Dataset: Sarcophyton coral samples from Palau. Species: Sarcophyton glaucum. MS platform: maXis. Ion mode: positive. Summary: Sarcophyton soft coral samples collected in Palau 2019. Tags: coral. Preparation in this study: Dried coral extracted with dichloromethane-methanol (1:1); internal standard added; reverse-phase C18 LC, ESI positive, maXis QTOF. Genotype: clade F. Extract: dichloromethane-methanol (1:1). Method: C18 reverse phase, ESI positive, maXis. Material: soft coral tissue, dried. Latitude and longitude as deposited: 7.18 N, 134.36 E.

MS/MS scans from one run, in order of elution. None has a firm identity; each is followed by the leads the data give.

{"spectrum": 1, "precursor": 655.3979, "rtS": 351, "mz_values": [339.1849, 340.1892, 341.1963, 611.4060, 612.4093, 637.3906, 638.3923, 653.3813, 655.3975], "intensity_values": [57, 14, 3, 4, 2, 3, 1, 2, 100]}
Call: C40H56NaO6+; most likely C40H56O6 as [M+Na]+. No structure assigned.

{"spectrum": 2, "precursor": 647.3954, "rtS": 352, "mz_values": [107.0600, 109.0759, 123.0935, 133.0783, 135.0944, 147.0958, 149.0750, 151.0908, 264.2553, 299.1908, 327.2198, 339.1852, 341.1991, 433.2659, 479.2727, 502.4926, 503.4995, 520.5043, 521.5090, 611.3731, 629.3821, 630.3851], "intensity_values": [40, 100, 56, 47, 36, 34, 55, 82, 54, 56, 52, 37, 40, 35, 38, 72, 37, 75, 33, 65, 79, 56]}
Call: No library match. No confident formula. Mass differences fit H2O to 629.3821, 2 H2O to 611.3731. Fragments with one fitting formula: 109.0759 C6H9N2+, 107.0600 C6H7N2+.

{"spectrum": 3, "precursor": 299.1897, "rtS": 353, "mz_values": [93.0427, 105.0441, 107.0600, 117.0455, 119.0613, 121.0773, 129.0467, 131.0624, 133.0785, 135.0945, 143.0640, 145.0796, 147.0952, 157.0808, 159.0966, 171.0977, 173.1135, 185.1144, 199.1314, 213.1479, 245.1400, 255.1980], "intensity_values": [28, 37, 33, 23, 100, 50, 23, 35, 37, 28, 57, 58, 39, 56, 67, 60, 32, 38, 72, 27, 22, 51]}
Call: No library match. No confident formula. Fragments with one fitting formula: 107.0600 C6H7N2+.

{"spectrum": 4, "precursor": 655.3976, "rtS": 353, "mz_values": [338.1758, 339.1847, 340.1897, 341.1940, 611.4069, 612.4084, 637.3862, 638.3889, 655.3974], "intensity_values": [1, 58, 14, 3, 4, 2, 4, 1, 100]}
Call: C40H56NaO6+; most likely C40H56O6 as [M+Na]+. No structure assigned.

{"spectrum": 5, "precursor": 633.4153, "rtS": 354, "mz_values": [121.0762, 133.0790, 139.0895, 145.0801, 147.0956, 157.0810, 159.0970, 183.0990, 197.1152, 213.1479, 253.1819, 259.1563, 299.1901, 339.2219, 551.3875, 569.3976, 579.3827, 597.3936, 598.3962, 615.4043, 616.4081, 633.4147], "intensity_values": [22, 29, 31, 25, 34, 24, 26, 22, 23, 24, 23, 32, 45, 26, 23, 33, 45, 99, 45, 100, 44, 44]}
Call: The ion is C40H57O6+. This ion alone may not settle the call.

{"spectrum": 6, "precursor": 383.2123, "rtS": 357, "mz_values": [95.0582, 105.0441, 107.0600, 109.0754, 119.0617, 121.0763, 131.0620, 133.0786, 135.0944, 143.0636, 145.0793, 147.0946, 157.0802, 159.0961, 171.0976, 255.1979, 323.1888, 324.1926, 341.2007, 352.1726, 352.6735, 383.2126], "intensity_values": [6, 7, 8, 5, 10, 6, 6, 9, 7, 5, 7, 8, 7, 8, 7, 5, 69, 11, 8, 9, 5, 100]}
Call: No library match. No confident formula. Mass differences fit C2H2O to 341.2007. Fragments with one fitting formula: 121.0763 C7H9N2+, 109.0754 C6H9N2+, 107.0600 C6H7N2+, 105.0441 C6H5N2+.

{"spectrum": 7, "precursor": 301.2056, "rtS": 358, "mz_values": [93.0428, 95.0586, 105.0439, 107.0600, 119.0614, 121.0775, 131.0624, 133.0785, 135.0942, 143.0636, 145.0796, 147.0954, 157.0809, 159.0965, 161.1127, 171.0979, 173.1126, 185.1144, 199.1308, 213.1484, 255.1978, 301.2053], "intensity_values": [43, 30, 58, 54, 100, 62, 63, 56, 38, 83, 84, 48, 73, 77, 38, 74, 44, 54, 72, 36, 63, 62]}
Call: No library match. No confident formula.

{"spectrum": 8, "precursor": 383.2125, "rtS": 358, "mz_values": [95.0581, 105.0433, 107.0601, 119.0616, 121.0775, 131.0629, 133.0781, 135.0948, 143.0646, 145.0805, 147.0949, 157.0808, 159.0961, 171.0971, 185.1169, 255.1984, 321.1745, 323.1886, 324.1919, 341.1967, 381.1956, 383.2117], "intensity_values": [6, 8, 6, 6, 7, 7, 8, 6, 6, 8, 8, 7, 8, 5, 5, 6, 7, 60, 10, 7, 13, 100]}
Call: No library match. No confident formula. Fragments with one fitting formula: 107.0601 C6H7N2+.

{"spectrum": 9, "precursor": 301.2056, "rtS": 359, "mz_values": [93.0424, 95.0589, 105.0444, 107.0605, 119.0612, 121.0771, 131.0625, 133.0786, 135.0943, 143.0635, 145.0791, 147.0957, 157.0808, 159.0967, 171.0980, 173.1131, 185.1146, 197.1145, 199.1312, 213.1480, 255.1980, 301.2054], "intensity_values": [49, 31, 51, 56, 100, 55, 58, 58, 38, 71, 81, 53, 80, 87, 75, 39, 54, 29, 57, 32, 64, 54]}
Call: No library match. No confident formula.

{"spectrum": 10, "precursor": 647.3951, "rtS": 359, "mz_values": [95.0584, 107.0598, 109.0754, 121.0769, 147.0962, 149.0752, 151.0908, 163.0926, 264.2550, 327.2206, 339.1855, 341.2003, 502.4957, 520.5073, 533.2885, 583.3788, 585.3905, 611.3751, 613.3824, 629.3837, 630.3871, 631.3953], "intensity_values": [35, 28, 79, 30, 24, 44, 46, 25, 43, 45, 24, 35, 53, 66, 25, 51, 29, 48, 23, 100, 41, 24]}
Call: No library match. No confident formula. Mass differences fit H2O to 629.3837, CH2O2 + H2O to 583.3788. Fragments with one fitting formula: 107.0598 C6H7N2+.

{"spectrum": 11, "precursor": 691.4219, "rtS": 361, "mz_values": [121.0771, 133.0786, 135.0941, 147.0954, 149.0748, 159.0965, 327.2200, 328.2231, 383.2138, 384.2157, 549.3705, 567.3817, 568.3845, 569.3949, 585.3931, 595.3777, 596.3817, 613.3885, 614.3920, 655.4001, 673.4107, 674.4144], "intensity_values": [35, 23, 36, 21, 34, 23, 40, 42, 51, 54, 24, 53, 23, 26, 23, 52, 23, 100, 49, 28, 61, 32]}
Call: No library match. No confident formula. Mass differences fit H2O to 673.4107, 2 H2O to 655.4001.

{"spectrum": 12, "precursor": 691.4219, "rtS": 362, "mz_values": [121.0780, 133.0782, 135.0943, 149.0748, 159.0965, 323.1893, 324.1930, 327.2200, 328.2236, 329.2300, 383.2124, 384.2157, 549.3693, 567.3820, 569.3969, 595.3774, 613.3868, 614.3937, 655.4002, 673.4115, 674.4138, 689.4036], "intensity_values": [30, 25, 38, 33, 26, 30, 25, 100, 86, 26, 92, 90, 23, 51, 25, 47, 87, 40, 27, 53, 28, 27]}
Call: Best ion formula, uncertain: C42H59O8+.

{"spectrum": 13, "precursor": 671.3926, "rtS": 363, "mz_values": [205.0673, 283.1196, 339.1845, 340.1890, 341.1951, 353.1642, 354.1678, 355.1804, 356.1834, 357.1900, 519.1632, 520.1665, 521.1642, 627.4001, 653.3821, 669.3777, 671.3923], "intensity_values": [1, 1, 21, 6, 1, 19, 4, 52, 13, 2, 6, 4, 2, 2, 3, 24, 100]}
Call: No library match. No confident formula.

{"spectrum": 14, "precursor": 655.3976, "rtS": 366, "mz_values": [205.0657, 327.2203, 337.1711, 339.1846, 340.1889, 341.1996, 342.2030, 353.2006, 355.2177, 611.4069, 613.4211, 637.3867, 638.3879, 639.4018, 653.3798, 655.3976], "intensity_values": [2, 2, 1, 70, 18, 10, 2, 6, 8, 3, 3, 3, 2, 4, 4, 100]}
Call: The ion is C40H56NaO6+.

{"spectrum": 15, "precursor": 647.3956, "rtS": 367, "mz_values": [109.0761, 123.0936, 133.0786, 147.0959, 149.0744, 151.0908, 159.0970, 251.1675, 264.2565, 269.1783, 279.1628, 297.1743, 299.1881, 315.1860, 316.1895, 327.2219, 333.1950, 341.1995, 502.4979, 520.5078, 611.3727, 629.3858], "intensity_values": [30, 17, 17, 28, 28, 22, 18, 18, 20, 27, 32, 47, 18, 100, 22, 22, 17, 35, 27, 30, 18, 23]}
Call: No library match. No confident formula. Mass differences fit 2 H2O to 611.3727. Fragments with one fitting formula: 109.0761 C6H9N2+.
